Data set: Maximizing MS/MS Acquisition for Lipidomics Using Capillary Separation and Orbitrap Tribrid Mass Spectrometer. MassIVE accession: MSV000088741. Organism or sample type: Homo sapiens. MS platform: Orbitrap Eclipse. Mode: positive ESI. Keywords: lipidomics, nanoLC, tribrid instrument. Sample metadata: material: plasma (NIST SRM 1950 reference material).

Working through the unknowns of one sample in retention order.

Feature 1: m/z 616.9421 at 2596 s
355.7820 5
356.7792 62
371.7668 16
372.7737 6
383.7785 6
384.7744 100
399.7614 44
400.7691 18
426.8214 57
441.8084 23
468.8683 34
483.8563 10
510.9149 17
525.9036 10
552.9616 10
Reads as inorganic or metal-containing ion.

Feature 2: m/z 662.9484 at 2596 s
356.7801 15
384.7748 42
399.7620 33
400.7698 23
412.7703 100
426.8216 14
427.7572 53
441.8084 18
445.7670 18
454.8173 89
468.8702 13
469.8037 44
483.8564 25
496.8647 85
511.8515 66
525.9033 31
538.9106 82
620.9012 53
Reads as inorganic or metal-containing ion.

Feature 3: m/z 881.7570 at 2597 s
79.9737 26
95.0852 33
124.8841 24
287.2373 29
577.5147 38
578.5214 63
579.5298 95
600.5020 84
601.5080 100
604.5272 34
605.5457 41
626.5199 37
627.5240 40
The ion is C55H102NaO6+. This scan alone may not settle the call.

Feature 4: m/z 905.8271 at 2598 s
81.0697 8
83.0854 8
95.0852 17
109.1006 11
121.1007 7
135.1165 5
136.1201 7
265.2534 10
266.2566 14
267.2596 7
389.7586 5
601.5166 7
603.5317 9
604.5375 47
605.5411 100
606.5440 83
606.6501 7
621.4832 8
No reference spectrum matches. No confident formula. Small ions: 135.1165 C10H15+, 121.1007 C9H13+, 109.1006 C8H13+, 95.0852 C7H11+, 83.0854 C6H11+, 81.0697 C6H9+.

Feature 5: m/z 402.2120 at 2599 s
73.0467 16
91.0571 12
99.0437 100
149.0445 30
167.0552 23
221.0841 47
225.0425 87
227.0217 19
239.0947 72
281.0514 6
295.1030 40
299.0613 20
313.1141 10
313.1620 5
Reads as siloxane background ion.

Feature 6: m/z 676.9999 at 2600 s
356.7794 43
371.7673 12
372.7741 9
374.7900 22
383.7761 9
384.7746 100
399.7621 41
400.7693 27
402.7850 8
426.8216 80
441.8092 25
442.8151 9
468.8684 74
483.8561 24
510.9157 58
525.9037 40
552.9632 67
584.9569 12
Reads as inorganic or metal-containing ion.

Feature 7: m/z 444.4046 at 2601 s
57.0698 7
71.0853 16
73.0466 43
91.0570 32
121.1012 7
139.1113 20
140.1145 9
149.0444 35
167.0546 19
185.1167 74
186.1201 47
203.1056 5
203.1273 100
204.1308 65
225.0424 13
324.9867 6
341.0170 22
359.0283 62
Ion C26H54NO4+, likely [M+NH4]+ of C26H50O4; structure open. Much of the strong signal is not assigned to this ion.

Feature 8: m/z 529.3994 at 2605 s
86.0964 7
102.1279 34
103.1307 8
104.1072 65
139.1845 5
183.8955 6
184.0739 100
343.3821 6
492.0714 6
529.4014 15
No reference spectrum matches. No confident formula. Small ions: 104.1072 C5H14NO+, 102.1279 C6H16N+, 86.0964 C5H12N+.
